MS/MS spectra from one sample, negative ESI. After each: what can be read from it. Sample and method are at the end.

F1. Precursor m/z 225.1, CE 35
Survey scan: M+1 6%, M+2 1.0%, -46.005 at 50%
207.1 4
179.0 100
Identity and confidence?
Best ion formula, uncertain: C7H13O8-. Retention 24.8 min.

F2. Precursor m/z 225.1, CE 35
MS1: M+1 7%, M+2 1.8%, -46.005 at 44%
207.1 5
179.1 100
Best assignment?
Best ion formula, uncertain: C7H13O8-. This scan alone may not settle the call. Retention 24.5 min.

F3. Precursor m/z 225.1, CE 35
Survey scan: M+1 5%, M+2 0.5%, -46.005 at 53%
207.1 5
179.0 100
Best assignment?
Best ion formula, uncertain: C7H13O8-. Retention 24.5 min.

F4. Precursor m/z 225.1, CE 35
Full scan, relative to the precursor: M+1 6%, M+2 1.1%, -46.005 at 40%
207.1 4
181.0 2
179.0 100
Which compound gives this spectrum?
Best ion formula, uncertain: C7H13O8-. This scan alone may not settle the call. Retention 24.7 min.

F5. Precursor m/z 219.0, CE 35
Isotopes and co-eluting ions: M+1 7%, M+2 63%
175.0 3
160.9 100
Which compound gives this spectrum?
Composition C8H5Cl2O3-; not identified further. This scan alone may not settle the call. Retention 24.5 min.

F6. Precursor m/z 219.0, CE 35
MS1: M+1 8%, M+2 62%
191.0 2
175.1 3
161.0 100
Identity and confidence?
Best ion formula, uncertain: C8H5Cl2O3-. This scan alone may not settle the call. Retention 24.6 min.

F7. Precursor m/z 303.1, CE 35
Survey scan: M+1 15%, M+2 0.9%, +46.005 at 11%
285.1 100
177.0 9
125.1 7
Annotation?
Best ion formula, uncertain: C15H11O7-. This scan alone may not settle the call. Retention 24.4 min.

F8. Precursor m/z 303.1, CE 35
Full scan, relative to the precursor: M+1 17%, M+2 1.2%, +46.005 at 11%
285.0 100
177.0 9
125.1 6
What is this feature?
Best ion formula, uncertain: C15H11O7-. This scan alone may not settle the call. Retention 24.4 min.

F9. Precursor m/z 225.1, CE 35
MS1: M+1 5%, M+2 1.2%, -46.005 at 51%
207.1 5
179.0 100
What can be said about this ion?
Best ion formula, uncertain: C7H13O8-. This scan alone may not settle the call. Retention 24.5 min.

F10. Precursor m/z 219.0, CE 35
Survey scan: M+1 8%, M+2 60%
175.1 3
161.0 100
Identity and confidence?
Best ion formula, uncertain: C8H5Cl2O3-. Retention 24.3 min.

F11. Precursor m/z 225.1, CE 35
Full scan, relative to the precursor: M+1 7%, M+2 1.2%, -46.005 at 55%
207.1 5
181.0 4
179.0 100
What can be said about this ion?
Best ion formula, uncertain: C7H13O8-. This scan alone may not settle the call. Retention 24.6 min.

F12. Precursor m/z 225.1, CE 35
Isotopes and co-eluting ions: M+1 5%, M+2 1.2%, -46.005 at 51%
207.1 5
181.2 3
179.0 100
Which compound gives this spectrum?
Best ion formula, uncertain: C7H13O8-. This scan alone may not settle the call. Retention 24.7 min.

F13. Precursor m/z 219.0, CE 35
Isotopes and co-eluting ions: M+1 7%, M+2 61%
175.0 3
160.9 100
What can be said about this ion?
Best ion formula, uncertain: C8H5Cl2O3-. Retention 24.5 min.

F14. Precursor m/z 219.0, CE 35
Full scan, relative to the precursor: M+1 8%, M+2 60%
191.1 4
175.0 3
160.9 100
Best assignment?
Reads as inorganic or metal-containing ion. (p = 0.80). Retention 24.7 min.

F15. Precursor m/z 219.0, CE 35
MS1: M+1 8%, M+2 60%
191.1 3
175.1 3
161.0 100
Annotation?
Reads as inorganic or metal-containing ion. (p = 0.65). Retention 24.7 min.

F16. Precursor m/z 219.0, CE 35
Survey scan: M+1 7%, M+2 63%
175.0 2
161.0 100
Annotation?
Composition C8H5Cl2O3-; not identified further. This scan alone may not settle the call. Retention 24.4 min.

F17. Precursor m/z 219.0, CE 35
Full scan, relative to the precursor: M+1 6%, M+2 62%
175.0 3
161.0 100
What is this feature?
Composition C8H5Cl2O3-; not identified further. This scan alone may not settle the call. Retention 24.8 min.

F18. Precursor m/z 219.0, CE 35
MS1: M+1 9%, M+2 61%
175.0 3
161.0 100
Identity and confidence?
Composition C8H5Cl2O3-; not identified further. This scan alone may not settle the call. Retention 24.5 min.

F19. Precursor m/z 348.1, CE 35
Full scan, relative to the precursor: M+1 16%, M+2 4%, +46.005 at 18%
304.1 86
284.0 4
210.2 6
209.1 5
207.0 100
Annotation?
Tentatively Ampicillin, CC1(C)SC2C(NC(=O)C(N)c3ccccc3)C(=O)N2C1C(=O)O or a related isomer (C16H19N3O4S, [M-H]-). This scan alone may not settle the call. (p = 0.56). Retention 24.8 min.
Possible structures for C16H19N3O4S [M-H]- (probability): Ampicillin, CC1(C)SC2C(NC(=O)C(N)c3ccccc3)C(=O)N2C1C(=O)O: 0.56; CC1(C)SC2CN(NC(=O)Cc3ccccc3)C(=O)N2C1C(=O)O: 0.06; Penicillin T, CC1(C)SC2C(NC(=O)Cc3ccc(N)cc3)C(=O)N2C1C(=O)O: 0.06; cephradine, CC1=C(C(=O)O)N2C(=O)C(NC(=O)C(N)C3=CCC=CC3)C2SC1: 0.04; other: 0.28

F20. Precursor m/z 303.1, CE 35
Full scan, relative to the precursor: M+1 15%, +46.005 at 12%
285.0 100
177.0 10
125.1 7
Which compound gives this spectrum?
Best ion formula, uncertain: C15H11O7-. This scan alone may not settle the call. (p = 0.83). Retention 24.3 min.

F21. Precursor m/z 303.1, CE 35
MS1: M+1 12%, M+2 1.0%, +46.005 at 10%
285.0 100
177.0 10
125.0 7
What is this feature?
Best ion formula, uncertain: C15H11O7-. This scan alone may not settle the call. Retention 24.3 min.

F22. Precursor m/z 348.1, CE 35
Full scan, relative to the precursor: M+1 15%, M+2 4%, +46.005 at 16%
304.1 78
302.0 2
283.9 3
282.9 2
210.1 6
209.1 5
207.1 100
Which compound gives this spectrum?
Tentatively Ampicillin, CC1(C)SC2C(NC(=O)C(N)c3ccccc3)C(=O)N2C1C(=O)O or a related isomer (C16H19N3O4S, [M-H]-). This scan alone may not settle the call. (p = 0.56). Retention 24.8 min.
Possible structures for C16H19N3O4S [M-H]- (probability): Ampicillin, CC1(C)SC2C(NC(=O)C(N)c3ccccc3)C(=O)N2C1C(=O)O: 0.56; CC1(C)SC2CN(NC(=O)Cc3ccccc3)C(=O)N2C1C(=O)O: 0.06; Penicillin T, CC1(C)SC2C(NC(=O)Cc3ccc(N)cc3)C(=O)N2C1C(=O)O: 0.06; cephradine, CC1=C(C(=O)O)N2C(=O)C(NC(=O)C(N)C3=CCC=CC3)C2SC1: 0.04; other: 0.28

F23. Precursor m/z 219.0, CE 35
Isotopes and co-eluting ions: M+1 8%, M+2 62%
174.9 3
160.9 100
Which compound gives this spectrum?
Composition C8H5Cl2O3-; not identified further. This scan alone may not settle the call. Retention 24.6 min.

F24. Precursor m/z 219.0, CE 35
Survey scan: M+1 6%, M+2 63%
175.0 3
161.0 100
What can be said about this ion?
Best ion formula, uncertain: C8H5Cl2O3-. This scan alone may not settle the call. Retention 24.2 min.

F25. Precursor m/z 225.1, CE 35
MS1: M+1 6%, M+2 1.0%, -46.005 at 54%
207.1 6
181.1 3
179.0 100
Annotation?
Best ion formula, uncertain: C7H13O8-. This scan alone may not settle the call. Retention 24.7 min.

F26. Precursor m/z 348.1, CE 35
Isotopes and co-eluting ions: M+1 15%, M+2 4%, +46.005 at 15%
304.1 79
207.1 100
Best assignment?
Tentatively Ampicillin, CC1(C)SC2C(NC(=O)C(N)c3ccccc3)C(=O)N2C1C(=O)O or a related isomer (C16H19N3O4S, [M-H]-). (p = 0.64). Retention 24.7 min.
Possible structures for C16H19N3O4S [M-H]- (probability): Ampicillin, CC1(C)SC2C(NC(=O)C(N)c3ccccc3)C(=O)N2C1C(=O)O: 0.32; Penicillin T, CC1(C)SC2C(NC(=O)Cc3ccc(N)cc3)C(=O)N2C1C(=O)O: 0.05; other: 0.63

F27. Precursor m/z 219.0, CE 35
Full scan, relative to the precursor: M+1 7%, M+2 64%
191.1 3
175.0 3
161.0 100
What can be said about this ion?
Tentatively 2,4-Dichlorophenoxyacetic acid, O=C(O)COc1ccc(Cl)cc1Cl (C8H6Cl2O3, [M-H]-). Class: Benzene and substituted derivatives. This scan alone may not settle the call. (p = 0.60). Retention 24.7 min.
Possible structures for C8H6Cl2O3 [M-H]- (probability): 2,4-Dichlorophenoxyacetic acid, O=C(O)COc1ccc(Cl)cc1Cl: 0.60; other: 0.40

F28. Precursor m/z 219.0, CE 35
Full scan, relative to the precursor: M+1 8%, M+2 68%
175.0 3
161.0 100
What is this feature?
Composition C8H5Cl2O3-; not identified further. This scan alone may not settle the call. Retention 24.6 min.

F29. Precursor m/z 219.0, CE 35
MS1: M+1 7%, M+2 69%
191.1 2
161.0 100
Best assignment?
Composition C8H5Cl2O3-; not identified further. This scan alone may not settle the call. Retention 24.7 min.

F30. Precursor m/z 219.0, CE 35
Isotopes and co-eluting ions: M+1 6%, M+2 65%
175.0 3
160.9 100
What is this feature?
Composition C8H5Cl2O3-; not identified further. This scan alone may not settle the call. Retention 24.8 min.

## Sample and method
Listed for the study as a whole: Jatropha curcas, blank sample
MS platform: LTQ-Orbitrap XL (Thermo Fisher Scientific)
This injection: organism: Jatropha curcas; dev stage: stage 1 (female flower-buds); tissue: fruit; isolate: KDRI2022_SE15_JC0001
Study: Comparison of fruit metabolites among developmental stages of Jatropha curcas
